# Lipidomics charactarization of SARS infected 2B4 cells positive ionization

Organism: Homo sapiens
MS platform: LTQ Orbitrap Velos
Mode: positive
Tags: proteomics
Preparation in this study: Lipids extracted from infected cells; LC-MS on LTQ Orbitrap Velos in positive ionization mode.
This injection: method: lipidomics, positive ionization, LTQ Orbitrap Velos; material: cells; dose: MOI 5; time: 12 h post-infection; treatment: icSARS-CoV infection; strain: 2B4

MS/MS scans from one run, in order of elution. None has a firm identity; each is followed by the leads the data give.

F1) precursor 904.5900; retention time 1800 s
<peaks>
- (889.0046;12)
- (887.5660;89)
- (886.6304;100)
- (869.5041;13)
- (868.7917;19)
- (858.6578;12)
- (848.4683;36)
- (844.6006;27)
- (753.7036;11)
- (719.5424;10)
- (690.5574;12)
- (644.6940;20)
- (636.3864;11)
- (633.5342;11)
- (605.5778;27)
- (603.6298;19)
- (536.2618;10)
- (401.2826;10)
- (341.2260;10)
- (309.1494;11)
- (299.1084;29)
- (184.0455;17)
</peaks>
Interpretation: Best ion formula, uncertain: C47H87NO13P+. This scan alone may not settle the call.

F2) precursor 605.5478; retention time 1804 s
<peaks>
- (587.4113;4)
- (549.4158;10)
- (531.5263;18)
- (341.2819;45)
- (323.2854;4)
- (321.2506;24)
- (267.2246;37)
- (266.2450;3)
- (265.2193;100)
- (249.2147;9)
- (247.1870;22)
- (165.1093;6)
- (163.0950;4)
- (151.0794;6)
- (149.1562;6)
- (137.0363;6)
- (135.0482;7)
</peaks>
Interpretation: Best ion formula, uncertain: C39H73O4+. This scan alone may not settle the call.

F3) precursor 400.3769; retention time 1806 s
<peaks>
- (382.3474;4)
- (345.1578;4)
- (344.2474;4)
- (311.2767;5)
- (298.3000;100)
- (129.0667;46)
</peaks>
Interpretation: Best ion formula, uncertain: C24H50NO3+. This scan alone may not settle the call. Much of the strong signal is not assigned to this ion.

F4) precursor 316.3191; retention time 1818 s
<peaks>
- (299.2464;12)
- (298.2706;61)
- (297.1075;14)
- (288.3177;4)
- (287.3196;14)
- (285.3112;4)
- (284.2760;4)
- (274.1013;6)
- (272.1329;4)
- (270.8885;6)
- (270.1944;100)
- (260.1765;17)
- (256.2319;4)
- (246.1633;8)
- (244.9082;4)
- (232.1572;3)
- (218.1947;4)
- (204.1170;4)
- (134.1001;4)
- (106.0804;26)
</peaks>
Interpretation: Best ion formula, uncertain: C19H42NO2+.

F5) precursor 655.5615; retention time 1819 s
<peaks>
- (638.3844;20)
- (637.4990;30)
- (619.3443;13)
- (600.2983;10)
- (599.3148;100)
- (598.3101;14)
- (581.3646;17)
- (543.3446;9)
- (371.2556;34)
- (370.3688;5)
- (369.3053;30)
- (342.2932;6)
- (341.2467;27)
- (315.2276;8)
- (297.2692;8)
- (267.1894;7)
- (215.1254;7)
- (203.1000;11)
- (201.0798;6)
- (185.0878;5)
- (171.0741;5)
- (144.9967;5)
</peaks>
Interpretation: Ion formula C43H75O4+; adduct and structure open. This scan alone may not settle the call. Much of the strong signal is not assigned to this ion.

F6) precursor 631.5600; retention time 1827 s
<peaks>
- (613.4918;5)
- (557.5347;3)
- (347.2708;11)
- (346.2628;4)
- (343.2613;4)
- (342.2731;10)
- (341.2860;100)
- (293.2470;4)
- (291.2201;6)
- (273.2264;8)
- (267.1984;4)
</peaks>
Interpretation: Best ion formula, uncertain: C41H75O4+. This scan alone may not settle the call.

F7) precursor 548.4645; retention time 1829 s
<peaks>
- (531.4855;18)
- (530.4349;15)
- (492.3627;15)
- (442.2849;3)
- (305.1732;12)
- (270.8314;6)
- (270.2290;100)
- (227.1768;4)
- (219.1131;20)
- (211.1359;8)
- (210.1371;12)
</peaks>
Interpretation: Best ion formula, uncertain: C34H62NO4+. This scan alone may not settle the call. Much of the strong signal is not assigned to this ion.

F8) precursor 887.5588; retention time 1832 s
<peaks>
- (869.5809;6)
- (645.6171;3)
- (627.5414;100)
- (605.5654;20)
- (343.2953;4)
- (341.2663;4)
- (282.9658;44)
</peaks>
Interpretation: Best ion formula, uncertain: C47H84O13P+. This scan alone may not settle the call.
